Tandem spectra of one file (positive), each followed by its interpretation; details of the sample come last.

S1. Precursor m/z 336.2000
97.065	76	C6H9O+
99.044	50	C5H7O2+
101.060	44	C5H9O2+
113.059	53	C6H9O2+
115.075	100	C6H11O2+
123.081	76	C8H11O+
131.071	86	C6H11O3+
168.103	40	C9H14NO2+
217.080	37
223.165	35
277.140	58
318.210	92
-> Tentative composition C15H30NO7+. This ion alone may not settle the call. Retention time: 3.1 min.

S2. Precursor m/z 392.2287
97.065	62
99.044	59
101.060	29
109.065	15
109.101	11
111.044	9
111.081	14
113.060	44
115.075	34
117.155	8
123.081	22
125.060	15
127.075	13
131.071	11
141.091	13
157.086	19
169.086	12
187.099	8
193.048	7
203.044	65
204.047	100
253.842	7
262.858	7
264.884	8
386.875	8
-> Small ions: 125.060 C7H9O2+, 123.081 C8H11O+, 115.075 C6H11O2+, 113.060 C6H9O2+, 111.081 C7H11O+, 109.101 C8H13+. Formula candidates: C19H38NO3S2+, score 0.16. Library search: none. Retention time: 3.1 min.

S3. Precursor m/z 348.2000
95.086	25	C7H11+
97.065	71	C6H9O+
99.044	83	C5H7O2+
101.060	72	C5H9O2+
103.036	22
104.985	15
109.065	31	C7H9O+
111.045	44	C6H7O2+
111.080	36	C7H11O+
113.060	100	C6H9O2+
115.036	17
115.075	54	C6H11O2+
121.100	15	C9H13+
121.974	18
123.080	33	C8H11O+
124.919	16
125.060	20	C7H9O2+
127.076	67	C7H11O2+
131.071	17	C6H11O3+
145.050	27	C6H9O4+
165.092	28	C10H13O2+
167.077	18
169.086	89	C9H13O3+
173.203	17
183.102	17	C10H15O3+
185.080	23
193.085	17
203.045	49
204.047	98
207.103	32
224.164	16	C13H22NO2+
225.114	22
313.128	24
313.164	18	C16H25O6+
330.207	32
331.172	15
-> Tentative composition C16H30NO7+. This scan alone may not settle the call. Retention time: 3.1 min.

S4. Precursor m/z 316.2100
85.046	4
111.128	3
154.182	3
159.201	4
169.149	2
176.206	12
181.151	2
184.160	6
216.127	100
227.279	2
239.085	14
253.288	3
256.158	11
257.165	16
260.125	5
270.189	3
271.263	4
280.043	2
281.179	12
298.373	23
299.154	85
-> Tentative composition C16H30NO5+. This scan alone may not settle the call. Much of the strong signal is not assigned to this ion. Retention time: 3.2 min.

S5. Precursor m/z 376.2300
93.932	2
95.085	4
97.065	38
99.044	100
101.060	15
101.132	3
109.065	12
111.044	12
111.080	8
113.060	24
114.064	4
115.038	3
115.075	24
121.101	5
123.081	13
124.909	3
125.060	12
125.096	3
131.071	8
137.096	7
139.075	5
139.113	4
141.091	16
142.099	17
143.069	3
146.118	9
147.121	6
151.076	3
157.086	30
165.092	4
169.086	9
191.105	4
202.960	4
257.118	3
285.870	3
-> Formula candidates: C16H35NNaO7+, score 0.79. Top candidate: [M+Na]+ of C16H35NO7. Under C16H35NNaO7+: main product ions: 169.086 C9H13O3+, 157.086 C8H13O3+, 146.118 C7H16NO2+, 141.091 C8H13O2+, 139.075 C8H11O2+, 137.096 C9H13O+, 131.071 C6H11O3+, 125.060 C7H9O2+, 123.081 C8H11O+, 121.101 C9H13+, 115.075 C6H11O2+, 113.060 C6H9O2+, 111.080 C7H11O+, 111.044 C6H7O2+, 109.065 C7H9O+, 101.060 C5H9O2+, 99.044 C5H7O2+, 97.065 C6H9O+, 95.085 C7H11+. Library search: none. Retention time: 3.2 min.

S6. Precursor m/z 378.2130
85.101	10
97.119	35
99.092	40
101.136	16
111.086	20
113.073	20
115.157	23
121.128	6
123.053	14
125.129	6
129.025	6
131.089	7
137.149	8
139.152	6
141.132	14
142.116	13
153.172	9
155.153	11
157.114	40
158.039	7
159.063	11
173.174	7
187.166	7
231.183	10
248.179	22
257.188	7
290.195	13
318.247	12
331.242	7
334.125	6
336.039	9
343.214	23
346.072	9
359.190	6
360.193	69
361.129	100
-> Tentative composition C17H32NO8+. This scan alone may not settle the call. Much of the strong signal is not assigned to this ion. Retention time: 3.2 min.

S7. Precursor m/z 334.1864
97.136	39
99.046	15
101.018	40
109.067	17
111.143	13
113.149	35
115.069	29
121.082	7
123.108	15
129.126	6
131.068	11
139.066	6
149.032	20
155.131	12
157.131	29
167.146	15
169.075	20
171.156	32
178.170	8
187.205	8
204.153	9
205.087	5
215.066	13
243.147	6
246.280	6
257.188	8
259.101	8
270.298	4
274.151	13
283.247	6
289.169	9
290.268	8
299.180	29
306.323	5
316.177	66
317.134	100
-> Composition C15H28NO7+; not identified further. This scan alone may not settle the call. Much of the strong signal is not assigned to this ion. Retention time: 3.2 min.

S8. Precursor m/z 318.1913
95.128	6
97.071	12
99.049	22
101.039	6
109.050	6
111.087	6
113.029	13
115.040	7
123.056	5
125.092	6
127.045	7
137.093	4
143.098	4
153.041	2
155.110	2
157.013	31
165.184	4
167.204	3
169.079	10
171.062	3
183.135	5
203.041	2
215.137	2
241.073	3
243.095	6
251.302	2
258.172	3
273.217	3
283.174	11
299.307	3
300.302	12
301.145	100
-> Composition C15H28NO6+; not identified further. This scan alone may not settle the call. Much of the strong signal is not assigned to this ion. Retention time: 3.2 min.

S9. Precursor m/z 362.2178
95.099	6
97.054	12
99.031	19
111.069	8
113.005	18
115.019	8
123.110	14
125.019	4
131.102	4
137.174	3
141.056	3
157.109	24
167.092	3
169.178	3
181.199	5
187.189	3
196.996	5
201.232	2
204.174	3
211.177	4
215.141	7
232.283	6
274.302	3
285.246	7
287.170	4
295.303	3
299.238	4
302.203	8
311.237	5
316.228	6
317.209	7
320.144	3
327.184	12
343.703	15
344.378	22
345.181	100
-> Composition C17H32NO7+; not identified further. This scan alone may not settle the call. Retention time: 3.3 min.

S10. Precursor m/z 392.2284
94.064	11
97.065	97	C6H9O+
99.044	77	C5H7O2+
101.060	43	C5H9O2+
109.102	15	C8H13+
111.044	21	C6H7O2+
111.081	18	C7H11O+
113.060	100	C6H9O2+
115.075	55	C6H11O2+
121.101	17	C9H13+
123.081	24	C8H11O+
125.061	14	C7H9O2+
127.075	26	C7H11O2+
131.070	26	C6H11O3+
137.097	15	C9H13O+
141.091	23	C8H13O2+
149.024	24	C8H5O3+
157.085	21	C8H13O3+
158.188	12
181.941	12
326.940	11
350.030	12
374.242	16
-> Tentative composition C18H34NO8+. Retention time: 3.3 min.

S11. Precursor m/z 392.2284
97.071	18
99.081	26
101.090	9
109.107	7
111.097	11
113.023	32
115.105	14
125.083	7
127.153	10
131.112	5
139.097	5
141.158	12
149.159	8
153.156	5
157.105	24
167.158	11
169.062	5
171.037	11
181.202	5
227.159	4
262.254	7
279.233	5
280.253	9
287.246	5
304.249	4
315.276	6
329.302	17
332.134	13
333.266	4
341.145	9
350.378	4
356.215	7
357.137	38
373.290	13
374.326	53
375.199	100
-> Small ions: 113.023 C5H5O3+, 99.081 C6H11O+. No formula scored well. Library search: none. Retention time: 3.3 min.

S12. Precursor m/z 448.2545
95.086	16	C7H11+
97.065	100	C6H9O+
99.044	74	C5H7O2+
99.080	9	C6H11O+
101.060	41	C5H9O2+
109.065	39	C7H9O+
109.101	8	C8H13+
111.044	23	C6H7O2+
111.080	19	C7H11O+
113.060	48	C6H9O2+
115.075	83	C6H11O2+
121.102	9	C9H13+
123.080	27	C8H11O+
125.060	19	C7H9O2+
127.076	15	C7H11O2+
131.071	43	C6H11O3+
137.096	10	C9H13O+
139.076	11	C8H11O2+
141.054	8	C7H9O3+
141.091	18	C8H13O2+
148.854	5
151.075	8	C9H11O2+
157.087	14	C8H13O3+
167.071	7	C9H11O3+
169.086	79	C9H13O3+
171.102	5	C9H15O3+
185.101	6
187.097	11	C9H15O4+
204.122	12	C9H18NO4+
277.148	6
318.192	13	C15H28NO6+
321.873	5
323.026	5
342.285	4
347.030	5
405.253	5
-> Tentative composition C21H38NO9+. Retention time: 3.3 min.

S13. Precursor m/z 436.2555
95.049	8	C6H7O+
95.086	11	C7H11+
97.065	61	C6H9O+
99.044	100	C5H7O2+
101.060	20	C5H9O2+
103.119	6
107.856	6
109.100	8	C8H13+
111.081	12	C7H11O+
111.840	6
113.060	31	C6H9O2+
115.075	32	C6H11O2+
123.081	22	C8H11O+
124.967	6
131.071	10	C6H11O3+
132.138	6
137.097	9	C9H13O+
141.092	10	C8H13O2+
157.087	11	C8H13O3+
162.103	6
181.946	5
187.863	6
191.069	6
228.916	6
321.150	12
-> Likely formula C20H34O9 ([M+NH4]+, ion C20H38NO9+). This scan alone may not settle the call. Retention time: 3.3 min.

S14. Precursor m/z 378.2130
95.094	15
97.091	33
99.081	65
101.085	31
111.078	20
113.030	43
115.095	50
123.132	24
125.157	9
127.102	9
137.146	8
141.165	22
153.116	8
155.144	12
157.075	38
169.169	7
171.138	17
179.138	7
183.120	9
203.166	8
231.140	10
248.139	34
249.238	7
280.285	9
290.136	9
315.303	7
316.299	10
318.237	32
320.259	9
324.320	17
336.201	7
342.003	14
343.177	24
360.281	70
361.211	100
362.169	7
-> Mass differences fit H2O + NH3 to 343.177. Small ions: 169.169 C10H21N2+, 155.144 C10H19O+, 99.081 C6H11O+. No formula scored well. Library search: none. Retention time: 3.4 min.

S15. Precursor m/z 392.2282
95.049	13	C6H7O+
97.065	86	C6H9O+
99.044	100	C5H7O2+
99.081	14	C6H11O+
101.060	29	C5H9O2+
109.065	25	C7H9O+
111.044	25	C6H7O2+
111.081	22	C7H11O+
113.060	56	C6H9O2+
115.076	36	C6H11O2+
123.080	34	C8H11O+
125.060	15	C7H9O2+
127.075	30	C7H11O2+
131.070	18	C6H11O3+
135.080	11	C9H11O+
137.097	16	C9H13O+
139.076	9	C8H11O2+
141.091	23	C8H13O2+
146.945	9
149.023	15	C8H5O3+
157.086	16	C8H13O3+
165.088	10
169.087	10
176.036	10
212.080	32
292.211	10
341.156	9
-> Tentative composition C18H34NO8+. Retention time: 3.5 min.

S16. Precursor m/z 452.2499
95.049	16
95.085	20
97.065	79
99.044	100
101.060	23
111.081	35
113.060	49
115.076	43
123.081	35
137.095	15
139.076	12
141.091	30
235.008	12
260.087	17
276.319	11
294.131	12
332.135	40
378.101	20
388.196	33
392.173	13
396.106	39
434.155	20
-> Small ions: 141.091 C8H13O2+, 139.076 C8H11O2+, 123.081 C8H11O+, 115.076 C6H11O2+, 113.060 C6H9O2+, 111.081 C7H11O+, 95.085 C7H11+, 95.049 C6H7O+. No formula scored well. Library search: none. Retention time: 3.5 min.

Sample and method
MS platform: LTQ Velos ETD
Method: LC-MS/MS lipidomics positive mode
Run type: pooled QC
Study: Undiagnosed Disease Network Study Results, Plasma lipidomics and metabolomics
